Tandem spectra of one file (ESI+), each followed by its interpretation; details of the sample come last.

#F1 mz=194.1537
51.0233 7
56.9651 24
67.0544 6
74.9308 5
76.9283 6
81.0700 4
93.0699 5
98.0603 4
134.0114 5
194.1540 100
Best ion formula, uncertain: C12H20NO+. RT 1.4 min.

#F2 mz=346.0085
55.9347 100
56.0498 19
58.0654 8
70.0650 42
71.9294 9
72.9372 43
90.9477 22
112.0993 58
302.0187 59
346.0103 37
Reads as iron adduct ion (FeC10H14N2O8+). RT 1.4 min.

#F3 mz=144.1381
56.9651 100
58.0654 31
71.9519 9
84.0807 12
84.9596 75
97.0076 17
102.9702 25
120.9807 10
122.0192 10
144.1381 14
Best ion formula, uncertain: C8H18NO+. This spectrum alone may not be enough to confirm it. Much of the strong signal is not assigned to this ion. RT 1.4 min.

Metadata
Organism: Homo sapiens
MS platform: Q Exactive
Study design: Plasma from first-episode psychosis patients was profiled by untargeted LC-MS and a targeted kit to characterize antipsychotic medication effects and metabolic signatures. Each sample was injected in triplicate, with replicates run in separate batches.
Clinical group: first episode psychosis
Material: plasma
Title: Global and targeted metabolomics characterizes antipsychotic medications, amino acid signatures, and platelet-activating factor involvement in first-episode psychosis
